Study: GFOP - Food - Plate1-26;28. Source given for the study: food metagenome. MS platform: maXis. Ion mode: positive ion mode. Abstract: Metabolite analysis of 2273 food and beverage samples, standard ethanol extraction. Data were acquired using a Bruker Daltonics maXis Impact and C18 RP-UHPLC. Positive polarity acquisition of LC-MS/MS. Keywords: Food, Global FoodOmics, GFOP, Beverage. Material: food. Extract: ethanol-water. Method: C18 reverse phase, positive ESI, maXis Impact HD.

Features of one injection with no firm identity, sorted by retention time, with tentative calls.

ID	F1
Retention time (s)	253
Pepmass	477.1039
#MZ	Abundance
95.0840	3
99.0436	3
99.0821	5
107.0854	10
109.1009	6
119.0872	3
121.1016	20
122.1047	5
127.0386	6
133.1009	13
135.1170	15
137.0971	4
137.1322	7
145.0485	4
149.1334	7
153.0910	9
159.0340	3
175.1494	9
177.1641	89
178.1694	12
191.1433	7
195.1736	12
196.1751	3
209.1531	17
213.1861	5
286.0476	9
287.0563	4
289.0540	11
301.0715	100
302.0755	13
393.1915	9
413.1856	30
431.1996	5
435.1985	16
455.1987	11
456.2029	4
C22H21O12+; most likely C22H20O12 as [M+H]+. No structure assigned.

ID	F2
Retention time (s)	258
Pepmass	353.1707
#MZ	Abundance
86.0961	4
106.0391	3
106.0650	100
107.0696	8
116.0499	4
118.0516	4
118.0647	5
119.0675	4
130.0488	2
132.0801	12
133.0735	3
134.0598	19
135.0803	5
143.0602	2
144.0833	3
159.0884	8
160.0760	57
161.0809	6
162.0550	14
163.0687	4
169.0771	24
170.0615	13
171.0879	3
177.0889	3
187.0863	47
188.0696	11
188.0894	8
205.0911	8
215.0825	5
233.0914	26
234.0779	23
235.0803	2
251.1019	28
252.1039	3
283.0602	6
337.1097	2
By mass alone: 132.0801 C9H10N+, 118.0647 C8H8N+, 106.0650 C7H8N+. Tentative formulas, best first: C17H25N2O6+, score 0.49. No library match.

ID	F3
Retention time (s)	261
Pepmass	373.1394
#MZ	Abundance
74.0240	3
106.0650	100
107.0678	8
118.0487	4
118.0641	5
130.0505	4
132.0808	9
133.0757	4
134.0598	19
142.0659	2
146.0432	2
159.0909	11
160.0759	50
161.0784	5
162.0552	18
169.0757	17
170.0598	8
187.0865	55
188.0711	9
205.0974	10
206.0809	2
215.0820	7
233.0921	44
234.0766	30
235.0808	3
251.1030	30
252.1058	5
Tentative formulas, best first: C19H21N2O6+, score 0.70. The first would be C19H20N2O6 as [M+H]+. Under C19H21N2O6+: fragment formulas: 251.1030 C12H15N2O4+, 234.0766 C12H12NO4+, 233.0921 C12H13N2O3+, 215.0820 C12H11N2O2+, 205.0974 C11H13N2O2+, 188.0711 C11H10NO2+, 187.0865 C11H11N2O+, 170.0598 C11H8NO+, 169.0757 C11H9N2+, 162.0552 C9H8NO2+, 160.0759 C10H10NO+, 159.0909 C10H11N2+, 134.0598 C8H8NO+, 133.0757 C8H9N2+, 132.0808 C9H10N+, 118.0641 C8H8N+, 106.0650 C7H8N+. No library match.

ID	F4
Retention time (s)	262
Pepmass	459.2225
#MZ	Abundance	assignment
85.0291	3
95.0858	6	C7H11+
107.0855	9	C8H11+
109.0282	3
109.0656	6	C7H9O+
109.1010	56	C8H13+
110.1044	6
119.0851	15	C9H11+
120.0896	3
121.1011	11	C9H13+
123.0799	10	C8H11O+
123.1164	9	C9H15+
127.0393	11	C6H7O3+
133.1010	32	C10H13+
134.1053	4
135.1168	98	C10H15+
136.1195	10
137.0960	34	C9H13O+
138.1006	6
139.1116	3
145.0494	3
149.1323	14	C11H17+
151.1109	15	C10H15O+
151.1486	25	C11H19+
152.1510	3
153.1288	9
159.0292	5	C6H7O5+
165.1628	7	C12H21+
175.1479	61	C13H19+
176.1525	10
191.1434	7	C13H19O+
193.1584	100	C13H21O+
194.1616	16
211.1693	95	C13H23O2+
212.1728	17
287.0571	6
[M+H]+ of C22H34O10; a weak lead is CC1=CC(=O)CC(C)(C)C1CCC(C)OC1OC(COC(=O)CC(=O)O)C(O)C(O)C1O or something close to it.
Ranked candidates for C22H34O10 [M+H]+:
- CC1=CC(=O)CC(C)(C)C1CCC(C)OC1OC(COC(=O)CC(=O)O)C(O)C(O)C1O, p=0.68
- other, p=0.32

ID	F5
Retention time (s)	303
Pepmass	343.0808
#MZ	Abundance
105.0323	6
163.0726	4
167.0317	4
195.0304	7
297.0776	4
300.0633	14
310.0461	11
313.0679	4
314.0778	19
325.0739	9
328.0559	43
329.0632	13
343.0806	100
Ion formula C18H15O7+; adduct and structure open. This scan alone may not settle the call.

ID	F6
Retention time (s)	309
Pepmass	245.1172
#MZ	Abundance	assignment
77.0390	3
91.0545	6	C7H7+
93.0708	4	C7H9+
95.0503	5
103.0536	16	C8H7+
104.0591	4
105.0466	9
105.0681	3
107.0490	100	C7H7O+
108.0536	4
118.0423	4
119.0496	2
121.0661	45
123.0799	8	C8H11O+
124.0530	4
133.0652	13	C9H9O+
136.0526	18	C8H8O2+•
137.0578	8
138.0666	3
139.0754	14	C8H11O2+
151.0755	73	C9H11O2+ loss of C6H6O
152.0790	7
Likely Batatasin IV, COc1cc(O)cc(CCc2ccccc2O)c1 or a close isomer (C15H16O3, [M+H]+).
Ranked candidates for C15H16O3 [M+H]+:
- Batatasin IV, COc1cc(O)cc(CCc2ccccc2O)c1, p=0.40
- COc1cc(O)cc(CCc2ccc(O)cc2)c1, p=0.23
- batatasin III, COc1cc(O)cc(CCc2cccc(O)c2)c1, p=0.09
- other, p=0.28

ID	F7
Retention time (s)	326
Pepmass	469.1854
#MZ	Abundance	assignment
301.0731	6
313.0700	26	C17H13O6+
314.0511	4
325.0715	4
327.0525	5
329.0656	100	C17H13O7+
330.0690	22
451.1789	4
Best ion formula, uncertain: C26H29O8+.

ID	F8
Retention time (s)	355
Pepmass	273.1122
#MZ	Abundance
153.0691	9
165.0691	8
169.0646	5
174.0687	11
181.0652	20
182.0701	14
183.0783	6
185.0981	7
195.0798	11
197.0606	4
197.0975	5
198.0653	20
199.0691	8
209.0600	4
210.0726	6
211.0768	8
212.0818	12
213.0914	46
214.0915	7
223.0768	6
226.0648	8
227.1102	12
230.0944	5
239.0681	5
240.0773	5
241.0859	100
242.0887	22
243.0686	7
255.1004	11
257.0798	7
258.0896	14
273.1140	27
Losses from the precursor: H2O to 255.1004, CH4O to 241.0859, C2H4O2 to 213.0914. Tentative formulas, best first: C16H17O4+, score 0.95. The first would be C16H16O4 as [M+H]+. Under C16H17O4+: fragments: 257.0798 C15H13O4+, 255.1004 C16H15O3+, 241.0859 C15H13O3+, 213.0914 C14H13O2+, 209.0600 C14H9O2+, 195.0798 C14H11O+, 181.0652 C13H9O+, 169.0646 C12H9O+, 165.0691 C13H9+, 153.0691 C12H9+. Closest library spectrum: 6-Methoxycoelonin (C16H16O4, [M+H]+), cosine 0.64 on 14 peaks; too weak to name it.

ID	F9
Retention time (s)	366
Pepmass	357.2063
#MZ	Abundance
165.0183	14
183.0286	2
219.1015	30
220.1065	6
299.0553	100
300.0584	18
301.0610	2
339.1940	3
Best ion formula, uncertain: C22H29O4+. This ion alone may not settle the call. Some main peaks are unassigned, so the spectrum may be mixed.

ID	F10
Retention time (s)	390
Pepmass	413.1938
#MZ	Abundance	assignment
119.0848	4
133.0636	18
231.0635	5	C11H12NaO4+
313.1858	5
319.1306	4
335.1234	4
337.1824	11
355.1873	4	C20H28NaO4+ loss of C2H2O2
359.1635	9
360.1642	4
377.1726	42
378.1725	10
395.1826	100	C22H28NaO5+ loss of H2O
396.1845	22
397.2005	10
C22H30NaO6+; most likely C22H30O6 as [M+Na]+. No structure assigned.

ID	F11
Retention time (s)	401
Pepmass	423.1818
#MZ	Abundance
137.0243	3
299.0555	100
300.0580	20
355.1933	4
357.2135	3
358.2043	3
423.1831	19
Tentative formulas, best first: C26H23N4O2+, score 0.17. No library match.

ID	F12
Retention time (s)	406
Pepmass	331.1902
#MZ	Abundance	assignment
107.0854	11	C8H11+
137.0603	12	C8H9O2+
149.0603	40	C9H9O2+
163.0745	10	C10H11O2+
173.0617	21
175.0735	12
183.0807	9	C13H11O+
187.0743	13	C12H11O2+
191.0694	17	C11H11O3+
191.1058	39	C12H15O2+
193.1215	25	C12H17O2+
197.0955	20	C14H13O+
203.1053	9
205.1211	19
207.1389	17
213.0903	18	C14H13O2+
215.1071	85	C14H15O2+
216.1128	19
217.1221	25	C14H17O2+
225.1278	37	C16H17O+
229.1204	21
231.1417	13
232.1459	21	C15H20O2+•
241.1229	11	C16H17O2+ loss of C4H10O2
243.1018	12	C15H15O3+ loss of C5H12O
243.1389	31
267.1725	50
269.1174	100	C17H17O3+ loss of C3H10O
270.1200	17
271.1710	19
285.1846	90	C19H25O2+ loss of CH2O2
286.1860	13
287.2014	20	C19H27O2+ loss of CO2
311.1631	64
312.1733	16
313.1773	18
Likely Carnosol, CC(C)c1cc2c(c(O)c1O)C13CCCC(C)(C)C1CC2OC3=O (C20H26O4, [M+H]+).
Ranked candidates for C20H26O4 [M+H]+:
- Carnosol, CC(C)c1cc2c(c(O)c1O)C13CCCC(C)(C)C1CC2OC3=O, p=0.70
- CC(C)c1cc(O)c2c(c1O)C1CC3C(C)(C)CCCC23C(=O)O1, p=0.04
- other, p=0.26

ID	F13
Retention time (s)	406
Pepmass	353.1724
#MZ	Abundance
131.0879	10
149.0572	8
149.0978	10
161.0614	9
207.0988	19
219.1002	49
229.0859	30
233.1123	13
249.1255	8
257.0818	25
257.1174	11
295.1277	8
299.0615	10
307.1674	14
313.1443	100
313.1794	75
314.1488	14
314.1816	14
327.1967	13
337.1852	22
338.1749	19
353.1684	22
Best ion formula, uncertain: C20H26NaO4+.

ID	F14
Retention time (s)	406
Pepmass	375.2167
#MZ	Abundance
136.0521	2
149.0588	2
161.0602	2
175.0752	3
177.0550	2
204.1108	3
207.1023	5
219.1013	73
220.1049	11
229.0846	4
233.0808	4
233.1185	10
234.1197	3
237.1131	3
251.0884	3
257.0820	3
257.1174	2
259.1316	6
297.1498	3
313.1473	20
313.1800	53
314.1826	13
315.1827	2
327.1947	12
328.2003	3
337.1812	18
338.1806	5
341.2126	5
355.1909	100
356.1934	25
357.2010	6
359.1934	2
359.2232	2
Best ion formula, uncertain: C22H31O5+.

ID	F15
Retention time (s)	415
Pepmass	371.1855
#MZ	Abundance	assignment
123.0443	7	C7H7O2+
149.0598	15	C9H9O2+
165.0905	11	C10H13O2+
187.0747	7	C12H11O2+
189.0919	13
201.0894	9
207.1017	39	C12H15O3+
213.0892	13
219.1014	73	C13H15O3+
220.1057	8
227.1066	13	C15H15O2+
233.1140	13
241.0852	11	C15H13O3+
245.0820	8
255.1024	10	C16H15O3+
257.1164	16	C16H17O3+
261.1130	17	C15H17O4+
269.1179	8	C17H17O3+
271.1333	9	C17H19O3+
275.1282	16	C16H19O4+ loss of C6H8O
285.1490	23	C18H21O3+ loss of C4H6O2
295.1328	16	C19H19O3+ loss of C3H8O2
297.1480	26	C19H21O3+ loss of C3H6O2
311.1644	50	C20H23O3+ loss of C2H4O2
312.1690	9
313.1807	92	C20H25O3+ loss of C2H2O2
314.1838	14
315.1599	9	C19H23O4+ loss of C3H4O
325.1784	9	C21H25O3+ loss of CH2O2
327.1971	8
335.1644	15	C22H23O3+ loss of 2 H2O
337.1801	39
353.1756	25	C22H25O4+ loss of H2O
355.1903	100
356.1917	16
371.1852	25	precursor
Ion formula C22H27O5+; adduct and structure open.

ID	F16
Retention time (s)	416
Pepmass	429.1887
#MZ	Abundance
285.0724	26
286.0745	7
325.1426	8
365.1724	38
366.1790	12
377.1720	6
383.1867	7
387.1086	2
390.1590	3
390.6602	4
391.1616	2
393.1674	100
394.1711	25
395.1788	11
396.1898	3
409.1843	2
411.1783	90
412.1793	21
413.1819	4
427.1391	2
Losses from the precursor: H2O to 411.1783, 2 H2O to 393.1674, CH2O2 + H2O to 365.1724. No confident formula. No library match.
